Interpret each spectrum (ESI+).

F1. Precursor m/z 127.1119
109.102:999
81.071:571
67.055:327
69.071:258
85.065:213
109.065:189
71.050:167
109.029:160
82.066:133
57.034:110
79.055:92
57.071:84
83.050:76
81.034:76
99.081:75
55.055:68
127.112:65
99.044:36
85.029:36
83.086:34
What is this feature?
C8H15O+; most likely C8H14O as [M+H]+. No structure assigned. Estimated probability 0.87. RT = 507 s.
Peak assignments: 127.112 = C8H15O+ precursor; 109.102 = C8H13+ loss of H2O; 99.081 = C6H11O+ loss of C2H4; 85.065 = C5H9O+ loss of C3H6; 83.050 = C5H7O+ loss of C3H8; 81.071 = C6H9+ loss of C2H6O; 79.055 = C6H7+ loss of C2H8O; 71.050 = C4H7O+ loss of C4H8; 69.071 = C5H9+ loss of C3H6O; 67.055 = C5H7+ loss of C3H8O; 57.071 = C4H9+ loss of C4H6O; 57.034 = C3H5O+ loss of C5H10; 55.055 = C4H7+ loss of C4H8O

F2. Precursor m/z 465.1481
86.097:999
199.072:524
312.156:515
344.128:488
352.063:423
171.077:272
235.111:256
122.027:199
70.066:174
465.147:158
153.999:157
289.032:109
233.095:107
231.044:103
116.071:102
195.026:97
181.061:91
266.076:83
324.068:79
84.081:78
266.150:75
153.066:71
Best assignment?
Best ion formula, uncertain: C17H29N4O7S2+. Estimated probability 0.67. RT = 515 s.
Peak assignments: 465.147 = C17H29N4O7S2+ precursor; 352.063 = C11H18N3O6S2+; 344.128 = C14H22N3O5S+; 324.068 = C10H18N3O5S2+; 289.032 = C10H13N2O4S2+; 266.150 = C13H20N3O3+; 266.076 = C15H12N3S+; 199.072 = C8H11N2O4+; 181.061 = C8H9N2O3+; 171.077 = C7H11N2O3+; 153.066 = C7H9N2O2+; 122.027 = C3H8NO2S+; 116.071 = C5H10NO2+; 86.097 = C5H12N+; 84.081 = C5H10N+; 70.066 = C4H8N+

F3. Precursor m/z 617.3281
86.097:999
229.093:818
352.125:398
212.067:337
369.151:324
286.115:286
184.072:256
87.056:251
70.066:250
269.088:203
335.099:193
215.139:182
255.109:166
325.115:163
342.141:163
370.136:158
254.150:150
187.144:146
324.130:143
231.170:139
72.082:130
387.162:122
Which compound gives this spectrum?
Fragments with one fitting formula: 87.056 C3H7N2O+, 86.097 C5H12N+, 72.082 C4H10N+, 70.066 C4H8N+. Commonly read as 70.066 (proline immonium), though other structures fit. Formula: undetermined. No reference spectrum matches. RT = 515 s

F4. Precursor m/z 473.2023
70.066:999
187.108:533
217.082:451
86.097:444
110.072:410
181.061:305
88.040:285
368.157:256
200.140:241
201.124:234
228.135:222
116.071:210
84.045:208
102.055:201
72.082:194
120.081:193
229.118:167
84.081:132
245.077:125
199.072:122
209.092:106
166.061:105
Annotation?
Fragments with one fitting formula: 120.081 C8H10N+, 116.071 C5H10NO2+, 110.072 C5H8N3+, 102.055 C4H8NO2+, 88.040 C3H6NO2+, 86.097 C5H12N+, 84.081 C5H10N+, 84.045 C4H6NO+, 72.082 C4H10N+, 70.066 C4H8N+. Commonly read as 120.081 (phenylalanine immonium), 110.072 (histidine immonium), 86.097 (leucine or isoleucine immonium), though other structures fit. Formula: undetermined. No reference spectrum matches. RT = 518 s

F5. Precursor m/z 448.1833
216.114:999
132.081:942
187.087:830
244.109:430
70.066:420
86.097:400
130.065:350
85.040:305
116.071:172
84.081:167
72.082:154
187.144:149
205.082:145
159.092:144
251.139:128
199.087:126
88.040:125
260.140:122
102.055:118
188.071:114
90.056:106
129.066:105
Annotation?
Fragments with one fitting formula: 159.092 C10H11N2+, 132.081 C9H10N+, 130.065 C9H8N+, 129.066 C5H9N2O2+, 116.071 C5H10NO2+, 102.055 C4H8NO2+, 90.056 C3H8NO2+, 88.040 C3H6NO2+, 86.097 C5H12N+, 85.040 C3H5N2O+, 84.081 C5H10N+, 72.082 C4H10N+, 70.066 C4H8N+. Commonly read as 130.065 (indole methylene), 86.097 (leucine or isoleucine immonium), 84.081 (lysine or pipecolate immonium), though other structures fit. Candidate ion formulas, none certain: C20H26N5O7+ 0.23. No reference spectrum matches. RT = 519 s

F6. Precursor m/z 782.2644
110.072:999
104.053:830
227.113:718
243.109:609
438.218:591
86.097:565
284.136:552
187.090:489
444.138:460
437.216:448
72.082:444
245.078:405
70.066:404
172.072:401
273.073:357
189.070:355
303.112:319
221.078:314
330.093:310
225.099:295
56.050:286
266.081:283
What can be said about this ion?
Fragments with one fitting formula: 172.072 C6H10N3O3+, 110.072 C5H8N3+, 86.097 C5H12N+, 72.082 C4H10N+, 70.066 C4H8N+, 56.050 C3H6N+. Commonly read as 110.072 (histidine immonium), 86.097 (leucine or isoleucine immonium), 70.066 (proline immonium), though other structures fit. Formula: undetermined. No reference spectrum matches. RT = 520 s

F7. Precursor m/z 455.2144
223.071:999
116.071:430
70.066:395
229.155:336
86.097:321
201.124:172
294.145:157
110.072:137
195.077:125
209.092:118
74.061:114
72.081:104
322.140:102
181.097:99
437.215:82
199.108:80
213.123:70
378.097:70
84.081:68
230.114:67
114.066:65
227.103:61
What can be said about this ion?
Fragments with one fitting formula: 116.071 C5H10NO2+, 114.066 C4H8N3O+, 110.072 C5H8N3+, 86.097 C5H12N+, 84.081 C5H10N+, 74.061 C3H8NO+, 72.081 C4H10N+, 70.066 C4H8N+. Commonly read as 86.097 (leucine or isoleucine immonium), 70.066 (proline immonium), though other structures fit. Candidate ion formulas, none certain: C20H31N4O8+ 0.12. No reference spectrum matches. RT = 522 s

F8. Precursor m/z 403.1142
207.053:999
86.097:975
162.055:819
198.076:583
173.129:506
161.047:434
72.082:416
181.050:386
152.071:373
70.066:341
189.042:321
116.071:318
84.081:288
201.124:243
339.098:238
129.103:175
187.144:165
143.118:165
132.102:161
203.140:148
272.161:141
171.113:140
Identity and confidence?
Mass differences fit CH2O2 + H2O to 339.098. Candidate ion formulas, none certain: C19H19N2O8+ 0.82. The first would be C19H18N2O8 as [M+H]+. Under C19H19N2O8+: main product ions: 339.098 C18H15N2O5+, 198.076 C9H12NO4+, 181.050 C9H9O4+, 162.055 C9H8NO2+, 152.071 C8H10NO2+, 116.071 C5H10NO2+, 86.097 C5H12N+, 84.081 C5H10N+, 72.082 C4H10N+, 70.066 C4H8N+. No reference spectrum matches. RT = 525 s

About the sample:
Organism: Mus musculus
Mass spectrometer: Q-Exactive
Study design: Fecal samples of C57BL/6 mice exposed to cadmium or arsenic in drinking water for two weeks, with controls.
Run details: strain: C57BL/6; medium: drinking water; material: feces; time: 2 weeks exposure; method: nanoLC Q-Exactive positive DDA
Project: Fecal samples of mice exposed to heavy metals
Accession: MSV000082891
